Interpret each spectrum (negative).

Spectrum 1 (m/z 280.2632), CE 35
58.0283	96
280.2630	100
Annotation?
Ion formula probably C18H34NO-. Elutes at 185 s.

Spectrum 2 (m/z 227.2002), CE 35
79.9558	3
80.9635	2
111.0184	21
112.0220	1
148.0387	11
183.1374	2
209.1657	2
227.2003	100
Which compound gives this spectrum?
Ion formula probably C14H27O2-. A better scan would help confirm this. Elutes at 185 s.

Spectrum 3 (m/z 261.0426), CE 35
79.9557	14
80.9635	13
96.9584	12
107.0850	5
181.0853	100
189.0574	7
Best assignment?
Ion formula probably C10H13O6S-. Elutes at 189 s.

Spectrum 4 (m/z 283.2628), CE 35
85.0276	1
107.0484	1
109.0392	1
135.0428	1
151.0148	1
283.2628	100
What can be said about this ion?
Likely formula C18H36O2 ([M-H]-, ion C18H35O2-). Elutes at 192 s.

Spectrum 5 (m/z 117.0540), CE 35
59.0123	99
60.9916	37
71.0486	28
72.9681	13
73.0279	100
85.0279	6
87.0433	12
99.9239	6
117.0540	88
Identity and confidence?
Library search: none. No confident formula. Losses from the precursor: CH2O to 87.0433, CH2O2 to 71.0486, C4H8 to 60.9916. Elutes at 195 s.

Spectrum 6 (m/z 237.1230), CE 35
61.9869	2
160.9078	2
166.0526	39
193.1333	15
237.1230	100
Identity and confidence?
Ion formula probably C12H17N2O3-. A better scan would help confirm this. Elutes at 201 s.

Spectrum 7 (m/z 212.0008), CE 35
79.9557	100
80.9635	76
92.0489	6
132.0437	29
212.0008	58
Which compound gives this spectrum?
The ion is C8H6NO4S-. A better scan would help confirm this. Much of the strong signal is not assigned to this ion. Elutes at 202 s.

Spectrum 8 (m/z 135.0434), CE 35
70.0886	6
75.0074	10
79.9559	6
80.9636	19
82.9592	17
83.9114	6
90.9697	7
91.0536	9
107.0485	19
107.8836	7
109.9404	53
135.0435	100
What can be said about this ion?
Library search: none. No confident formula. Losses from the precursor: CO to 107.0485, CO2 to 91.0536. Elutes at 205 s.

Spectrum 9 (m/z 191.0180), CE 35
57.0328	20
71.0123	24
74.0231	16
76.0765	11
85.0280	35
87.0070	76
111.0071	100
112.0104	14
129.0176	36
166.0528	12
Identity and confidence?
Ion formula probably C6H7O7-. A better scan would help confirm this. Much of the strong signal is not assigned to this ion. Elutes at 211 s.

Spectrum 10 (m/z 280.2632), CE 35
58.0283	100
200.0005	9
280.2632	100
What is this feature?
Ion formula probably C18H34NO-. Elutes at 212 s.

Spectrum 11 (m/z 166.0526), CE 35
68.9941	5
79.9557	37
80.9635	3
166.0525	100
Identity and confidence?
Reads as inorganic or metal-containing ion. A better scan would help confirm this. Elutes at 215 s.

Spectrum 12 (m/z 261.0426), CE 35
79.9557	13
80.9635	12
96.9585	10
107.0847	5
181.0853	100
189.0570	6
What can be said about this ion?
Ion formula probably C10H13O6S-. Elutes at 218 s.

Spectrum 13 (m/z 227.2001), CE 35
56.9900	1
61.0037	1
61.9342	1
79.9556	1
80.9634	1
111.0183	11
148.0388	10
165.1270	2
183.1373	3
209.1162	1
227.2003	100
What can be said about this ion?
Ion formula probably C14H27O2-. A better scan would help confirm this. Elutes at 218 s.

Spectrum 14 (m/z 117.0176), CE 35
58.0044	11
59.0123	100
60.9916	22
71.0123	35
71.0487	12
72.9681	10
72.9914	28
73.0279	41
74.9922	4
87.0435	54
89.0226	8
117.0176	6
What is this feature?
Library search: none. No confident formula. Losses from the precursor: CO2 to 73.0279, CH2O2 to 71.0123. Elutes at 221 s.

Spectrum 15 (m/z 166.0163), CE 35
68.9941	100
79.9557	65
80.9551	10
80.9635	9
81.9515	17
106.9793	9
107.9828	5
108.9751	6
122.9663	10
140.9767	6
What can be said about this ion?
Reads as inorganic or metal-containing ion. Elutes at 227 s.

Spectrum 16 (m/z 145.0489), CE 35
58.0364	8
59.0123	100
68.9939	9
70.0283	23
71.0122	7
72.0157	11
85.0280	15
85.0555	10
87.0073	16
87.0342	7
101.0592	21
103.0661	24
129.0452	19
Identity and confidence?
Ion formula probably C6H9O4-. This spectrum alone may not be enough to confirm it. Much of the strong signal is not assigned to this ion. Elutes at 228 s.

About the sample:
Species: Mus musculus
Instrument: Thermo Q Exactive Orbitrap
Preparation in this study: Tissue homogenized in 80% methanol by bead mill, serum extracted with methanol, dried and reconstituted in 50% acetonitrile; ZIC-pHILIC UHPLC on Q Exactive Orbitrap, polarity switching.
Sample metadata: treatment: 13C-glucose infusion of dam for 3 hours; genotype: Akita diabetic dam; time: embryonic day 12; health: diabetic pregnancy (hyperglycemic); material: maternal serum
Study: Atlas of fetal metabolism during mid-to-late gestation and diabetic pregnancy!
